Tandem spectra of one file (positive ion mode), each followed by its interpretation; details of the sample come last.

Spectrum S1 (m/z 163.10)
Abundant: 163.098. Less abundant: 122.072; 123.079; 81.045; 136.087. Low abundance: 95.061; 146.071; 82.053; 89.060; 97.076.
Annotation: Fragments with one fitting formula: 95.061 C5H7N2+, 81.045 C4H5N2+. No confident formula. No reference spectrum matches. RT = 624 s

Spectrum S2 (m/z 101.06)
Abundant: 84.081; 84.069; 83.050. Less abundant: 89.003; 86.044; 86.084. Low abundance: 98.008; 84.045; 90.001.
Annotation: No confident formula. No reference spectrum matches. RT = 623 s

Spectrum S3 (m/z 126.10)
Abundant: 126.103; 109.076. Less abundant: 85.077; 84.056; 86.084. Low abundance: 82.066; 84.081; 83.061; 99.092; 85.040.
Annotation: No confident formula. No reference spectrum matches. RT = 624 s

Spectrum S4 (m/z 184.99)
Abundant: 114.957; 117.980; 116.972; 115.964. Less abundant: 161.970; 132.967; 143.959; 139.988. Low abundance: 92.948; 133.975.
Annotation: Likely inorganic or metal-containing ion. RT = 631 s

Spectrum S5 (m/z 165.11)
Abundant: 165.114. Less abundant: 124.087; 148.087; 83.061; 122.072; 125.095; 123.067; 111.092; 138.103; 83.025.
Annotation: Fragments with one fitting formula: 111.092 C6H11N2+, 83.061 C4H7N2+. No confident formula. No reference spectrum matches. RT = 626 s

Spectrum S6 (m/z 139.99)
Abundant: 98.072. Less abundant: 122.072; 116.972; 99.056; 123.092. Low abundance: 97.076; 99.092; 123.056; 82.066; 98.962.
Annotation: No confident formula. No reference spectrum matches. RT = 625 s

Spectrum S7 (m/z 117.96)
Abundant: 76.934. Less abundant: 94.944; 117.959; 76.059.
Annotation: Likely inorganic or metal-containing ion. This scan alone may not settle the call. RT = 625 s

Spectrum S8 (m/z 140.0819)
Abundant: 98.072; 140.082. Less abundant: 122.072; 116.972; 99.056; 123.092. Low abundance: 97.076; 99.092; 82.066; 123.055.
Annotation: Fragments with one fitting formula: 99.056 C4H7N2O+, 97.076 C5H9N2+, 82.066 C5H8N+. No confident formula. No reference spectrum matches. RT = 628 s

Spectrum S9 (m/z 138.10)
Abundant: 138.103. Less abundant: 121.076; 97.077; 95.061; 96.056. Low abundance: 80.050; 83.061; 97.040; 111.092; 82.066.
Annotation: No confident formula. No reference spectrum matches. RT = 628 s

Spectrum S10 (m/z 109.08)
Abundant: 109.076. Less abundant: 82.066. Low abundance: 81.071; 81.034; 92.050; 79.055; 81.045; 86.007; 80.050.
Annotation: No confident formula. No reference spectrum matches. RT = 624 s

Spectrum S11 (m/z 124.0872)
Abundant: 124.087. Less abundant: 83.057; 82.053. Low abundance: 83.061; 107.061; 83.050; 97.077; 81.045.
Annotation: Fragments with one fitting formula: 97.077 C5H9N2+, 83.061 C4H7N2+, 81.045 C4H5N2+. No confident formula. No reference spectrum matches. RT = 632 s

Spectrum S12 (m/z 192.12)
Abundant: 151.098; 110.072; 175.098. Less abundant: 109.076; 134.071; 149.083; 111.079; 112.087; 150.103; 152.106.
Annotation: No confident formula. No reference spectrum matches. RT = 627 s

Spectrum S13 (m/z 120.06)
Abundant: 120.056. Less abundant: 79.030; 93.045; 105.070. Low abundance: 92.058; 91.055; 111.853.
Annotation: No confident formula. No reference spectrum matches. RT = 626 s

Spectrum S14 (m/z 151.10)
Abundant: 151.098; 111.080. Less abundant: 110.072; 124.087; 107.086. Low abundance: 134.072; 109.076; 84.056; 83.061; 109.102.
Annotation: Fragments with one fitting formula: 109.076 C6H9N2+, 107.086 C8H11+, 83.061 C4H7N2+. No confident formula. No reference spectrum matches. RT = 623 s

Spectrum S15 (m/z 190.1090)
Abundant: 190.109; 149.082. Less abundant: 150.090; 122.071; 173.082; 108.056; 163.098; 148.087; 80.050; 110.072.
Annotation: No confident formula. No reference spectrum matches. RT = 632 s

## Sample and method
Instrument: Q Exactive
Sample metadata: material: mixture of 137 standard compounds; run type: standard; method: Q Exactive; dose: 100 nM
Title: 137 Standarts QE No Background
